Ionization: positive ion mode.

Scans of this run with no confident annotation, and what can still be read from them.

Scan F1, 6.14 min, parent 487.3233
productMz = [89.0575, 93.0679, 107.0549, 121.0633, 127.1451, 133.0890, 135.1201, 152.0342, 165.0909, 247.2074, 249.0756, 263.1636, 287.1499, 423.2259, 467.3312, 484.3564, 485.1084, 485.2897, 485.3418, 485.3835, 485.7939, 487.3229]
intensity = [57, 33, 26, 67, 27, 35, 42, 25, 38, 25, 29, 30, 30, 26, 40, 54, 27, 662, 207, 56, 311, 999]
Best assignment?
Tentative composition C24H48NaO8+. This ion alone may not settle the call. Much of the strong signal is not assigned to this ion.

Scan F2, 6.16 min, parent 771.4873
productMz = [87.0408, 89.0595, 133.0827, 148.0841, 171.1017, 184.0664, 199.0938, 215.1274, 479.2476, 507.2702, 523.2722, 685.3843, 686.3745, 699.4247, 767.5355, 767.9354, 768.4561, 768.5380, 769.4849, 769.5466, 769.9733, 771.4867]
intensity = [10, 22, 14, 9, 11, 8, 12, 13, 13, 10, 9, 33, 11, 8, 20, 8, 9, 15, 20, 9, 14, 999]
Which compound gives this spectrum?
Tentative composition C41H71O13+. A better scan would help confirm this.

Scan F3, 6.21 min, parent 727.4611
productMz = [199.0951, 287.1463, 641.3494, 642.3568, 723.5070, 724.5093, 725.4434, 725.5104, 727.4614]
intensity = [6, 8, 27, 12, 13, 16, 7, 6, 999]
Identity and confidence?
Tentative composition C39H67O12+. A better scan would help confirm this.

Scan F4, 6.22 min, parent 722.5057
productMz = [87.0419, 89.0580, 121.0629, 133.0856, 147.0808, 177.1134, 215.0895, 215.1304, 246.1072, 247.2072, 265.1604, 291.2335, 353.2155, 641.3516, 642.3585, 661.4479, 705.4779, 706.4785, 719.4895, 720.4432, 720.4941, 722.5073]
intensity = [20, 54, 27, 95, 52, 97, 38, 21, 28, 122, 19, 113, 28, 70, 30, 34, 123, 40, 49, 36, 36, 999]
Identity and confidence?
Losses from the precursor: NH3 to 705.4779. Low-mass fragments fit 133.0856 C6H13O3+. Possible markers: 133.0856 (polyethylene glycol unit).

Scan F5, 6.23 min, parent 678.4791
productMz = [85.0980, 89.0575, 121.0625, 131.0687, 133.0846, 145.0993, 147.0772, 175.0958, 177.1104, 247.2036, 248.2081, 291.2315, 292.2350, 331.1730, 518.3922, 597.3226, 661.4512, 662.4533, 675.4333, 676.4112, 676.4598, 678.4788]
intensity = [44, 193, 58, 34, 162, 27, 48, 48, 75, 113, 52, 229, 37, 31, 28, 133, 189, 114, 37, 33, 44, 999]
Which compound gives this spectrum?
Tentative composition C35H68NO11+. A better scan would help confirm this.

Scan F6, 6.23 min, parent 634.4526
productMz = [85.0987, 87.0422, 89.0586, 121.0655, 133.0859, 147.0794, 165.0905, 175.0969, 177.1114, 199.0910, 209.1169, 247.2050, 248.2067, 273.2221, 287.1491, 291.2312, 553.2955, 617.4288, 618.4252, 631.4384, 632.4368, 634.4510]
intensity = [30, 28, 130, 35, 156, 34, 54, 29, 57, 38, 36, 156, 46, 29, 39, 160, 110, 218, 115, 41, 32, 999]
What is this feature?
Tentatively Nonoxynol-9, CCCCCCCCCc1ccc(OCCOCCOCCOCCOCCOCCOCCOCCOCCO)cc1 (C33H60O10, [M+NH4]+).

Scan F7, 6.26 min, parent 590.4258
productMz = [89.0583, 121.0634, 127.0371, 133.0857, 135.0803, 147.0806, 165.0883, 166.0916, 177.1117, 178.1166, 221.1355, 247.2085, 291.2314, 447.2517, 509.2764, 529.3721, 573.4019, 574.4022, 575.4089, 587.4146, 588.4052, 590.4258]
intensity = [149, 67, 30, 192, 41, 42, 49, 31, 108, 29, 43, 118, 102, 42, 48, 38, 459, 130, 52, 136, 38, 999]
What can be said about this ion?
Tentative composition C31H60NO9+. A better scan would help confirm this.

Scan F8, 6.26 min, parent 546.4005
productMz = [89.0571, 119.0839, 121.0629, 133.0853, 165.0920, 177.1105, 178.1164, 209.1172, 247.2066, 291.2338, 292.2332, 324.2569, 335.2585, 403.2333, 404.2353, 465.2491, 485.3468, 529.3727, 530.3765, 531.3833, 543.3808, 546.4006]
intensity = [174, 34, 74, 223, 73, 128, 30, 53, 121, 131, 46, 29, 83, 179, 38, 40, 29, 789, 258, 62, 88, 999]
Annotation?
The ion is C29H56NO8+. A better scan would help confirm this.

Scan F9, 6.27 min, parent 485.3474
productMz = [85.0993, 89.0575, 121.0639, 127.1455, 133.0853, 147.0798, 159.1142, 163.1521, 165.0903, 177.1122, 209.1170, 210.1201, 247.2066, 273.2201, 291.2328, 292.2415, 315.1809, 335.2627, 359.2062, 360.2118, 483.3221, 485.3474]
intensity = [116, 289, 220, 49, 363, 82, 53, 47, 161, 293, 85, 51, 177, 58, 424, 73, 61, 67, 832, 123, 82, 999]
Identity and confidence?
Tentative composition C27H49O7+. A better scan would help confirm this. (p = 0.81).
Fragment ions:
  121.0639: C8H9O+
  147.0798: C10H11O+
  165.0903: C10H13O2+
  209.1170: C12H17O3+
  359.2062: C18H31O7+
  485.3474: C27H49O7+ (precursor)
Candidates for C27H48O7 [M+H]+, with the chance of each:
  22% CCCCCCCCCc1ccc(OCCOCCOCCOCCOCCOCCO)cc1
  5% CCCCCCCCCOCCOCCOCCOCCOCCOCCOc1ccccc1
  4% CCCCCCCCCc1ccccc1OCCOCCOCCOCCOCCOCCO
  4% CCCCCCC(C)(C)c1ccc(OCCOCCOCCOCCOCCOCCO)cc1
  4% CCCCCC(C)(CC)c1ccc(OCCOCCOCCOCCOCCOCCO)cc1
  61% none of these

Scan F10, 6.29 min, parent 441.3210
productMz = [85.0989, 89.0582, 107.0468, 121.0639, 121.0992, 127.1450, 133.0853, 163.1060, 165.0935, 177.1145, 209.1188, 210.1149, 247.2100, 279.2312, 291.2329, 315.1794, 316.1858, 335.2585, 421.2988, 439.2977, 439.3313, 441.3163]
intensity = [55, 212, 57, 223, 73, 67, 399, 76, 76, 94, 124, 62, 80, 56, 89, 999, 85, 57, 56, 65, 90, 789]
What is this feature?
Low-mass fragments fit 133.0853 C6H13O3+, 121.0639 C8H9O+. Possible markers: 133.0853 (polyethylene glycol unit).

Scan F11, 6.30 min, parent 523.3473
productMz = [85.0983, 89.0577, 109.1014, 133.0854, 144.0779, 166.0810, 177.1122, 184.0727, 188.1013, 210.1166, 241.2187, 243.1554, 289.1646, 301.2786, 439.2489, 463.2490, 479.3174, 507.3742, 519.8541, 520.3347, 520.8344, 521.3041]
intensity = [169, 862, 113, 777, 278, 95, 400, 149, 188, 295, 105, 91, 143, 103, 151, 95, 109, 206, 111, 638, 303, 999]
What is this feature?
Tentative composition C26H51O10+. Much of the strong signal is not assigned to this ion.

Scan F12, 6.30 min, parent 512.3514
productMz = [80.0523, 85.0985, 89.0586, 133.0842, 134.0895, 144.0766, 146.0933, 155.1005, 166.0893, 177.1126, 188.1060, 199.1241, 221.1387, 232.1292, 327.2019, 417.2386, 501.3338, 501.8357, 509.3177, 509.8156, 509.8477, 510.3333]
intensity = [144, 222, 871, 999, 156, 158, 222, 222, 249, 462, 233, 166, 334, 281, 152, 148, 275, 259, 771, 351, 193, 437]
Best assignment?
Low-mass fragments fit 144.0766 C5H10N3O2+.

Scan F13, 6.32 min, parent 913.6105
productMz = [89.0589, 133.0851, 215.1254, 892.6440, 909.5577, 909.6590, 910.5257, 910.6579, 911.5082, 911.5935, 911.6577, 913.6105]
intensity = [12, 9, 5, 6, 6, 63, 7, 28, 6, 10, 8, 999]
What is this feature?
Low-mass fragments fit 133.0851 C6H13O3+, 89.0589 C4H9O2+. Possible markers: 89.0589 (polyethylene glycol unit).

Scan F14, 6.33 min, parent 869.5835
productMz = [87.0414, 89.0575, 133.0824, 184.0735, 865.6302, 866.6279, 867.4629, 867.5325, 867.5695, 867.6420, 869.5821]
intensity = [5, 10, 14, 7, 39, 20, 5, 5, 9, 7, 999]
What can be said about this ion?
Tentative composition C42H86NaO16+. This ion alone may not settle the call.

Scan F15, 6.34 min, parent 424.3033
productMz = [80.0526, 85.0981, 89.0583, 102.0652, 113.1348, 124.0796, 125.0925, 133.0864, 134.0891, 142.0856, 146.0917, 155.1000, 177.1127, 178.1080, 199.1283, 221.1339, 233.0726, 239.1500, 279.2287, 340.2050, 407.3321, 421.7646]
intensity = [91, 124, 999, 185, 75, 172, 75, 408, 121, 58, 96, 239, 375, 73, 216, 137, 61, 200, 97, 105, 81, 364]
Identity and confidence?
Low-mass fragments fit 146.0917 C5H12N3O2+, 142.0856 C7H12NO2+.

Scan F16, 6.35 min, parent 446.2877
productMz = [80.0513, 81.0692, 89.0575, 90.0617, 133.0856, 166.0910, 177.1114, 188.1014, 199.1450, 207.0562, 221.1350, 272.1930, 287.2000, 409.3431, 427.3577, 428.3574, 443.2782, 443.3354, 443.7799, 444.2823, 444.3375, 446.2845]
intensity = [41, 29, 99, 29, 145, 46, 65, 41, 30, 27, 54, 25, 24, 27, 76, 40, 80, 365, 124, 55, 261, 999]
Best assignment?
Low-mass fragments fit 133.0856 C6H13O3+, 81.0692 C6H9+. Possible markers: 133.0856 (polyethylene glycol unit).

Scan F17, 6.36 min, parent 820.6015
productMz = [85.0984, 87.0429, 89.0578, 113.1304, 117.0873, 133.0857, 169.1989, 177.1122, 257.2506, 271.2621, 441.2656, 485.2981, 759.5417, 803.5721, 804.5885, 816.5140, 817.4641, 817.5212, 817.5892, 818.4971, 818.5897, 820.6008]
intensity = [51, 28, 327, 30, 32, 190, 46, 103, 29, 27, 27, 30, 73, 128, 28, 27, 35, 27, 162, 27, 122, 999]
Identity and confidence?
C40H86NO15+; most likely C40H82O15 as [M+NH4]+. No structure assigned.

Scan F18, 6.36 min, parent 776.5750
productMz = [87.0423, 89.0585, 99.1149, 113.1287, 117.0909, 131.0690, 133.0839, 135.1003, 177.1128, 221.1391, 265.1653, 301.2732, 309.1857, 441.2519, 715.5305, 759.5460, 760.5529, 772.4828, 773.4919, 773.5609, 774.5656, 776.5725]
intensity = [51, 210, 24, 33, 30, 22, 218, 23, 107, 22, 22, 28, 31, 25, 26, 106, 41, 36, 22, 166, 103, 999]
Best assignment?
Tentative composition C38H82NO14+. A better scan would help confirm this.

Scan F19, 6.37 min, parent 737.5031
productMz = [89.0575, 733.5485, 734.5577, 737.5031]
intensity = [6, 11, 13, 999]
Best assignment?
Tentative composition C36H74NaO13+. A better scan would help confirm this.

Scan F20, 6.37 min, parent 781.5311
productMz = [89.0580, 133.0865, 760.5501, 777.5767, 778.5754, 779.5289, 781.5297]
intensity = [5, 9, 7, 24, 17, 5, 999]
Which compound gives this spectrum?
Tentative composition C38H78NaO14+. This ion alone may not settle the call.

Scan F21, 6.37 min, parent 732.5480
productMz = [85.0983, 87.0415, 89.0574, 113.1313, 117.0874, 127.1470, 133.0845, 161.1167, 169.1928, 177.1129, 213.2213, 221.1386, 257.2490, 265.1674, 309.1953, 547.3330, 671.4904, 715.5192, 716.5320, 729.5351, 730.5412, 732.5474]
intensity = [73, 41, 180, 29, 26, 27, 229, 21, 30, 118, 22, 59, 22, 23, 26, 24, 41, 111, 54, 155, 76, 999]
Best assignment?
Tentative composition C36H78NO13+. A better scan would help confirm this.

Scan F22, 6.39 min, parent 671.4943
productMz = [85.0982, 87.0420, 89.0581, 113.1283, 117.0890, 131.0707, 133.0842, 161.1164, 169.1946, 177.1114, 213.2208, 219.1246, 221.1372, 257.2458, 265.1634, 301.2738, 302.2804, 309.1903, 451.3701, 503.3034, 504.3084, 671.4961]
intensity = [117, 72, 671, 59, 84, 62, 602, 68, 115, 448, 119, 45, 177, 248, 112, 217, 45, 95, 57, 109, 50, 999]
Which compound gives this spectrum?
Low-mass fragments fit 169.1946 C12H25+, 161.1164 C8H17O3+.
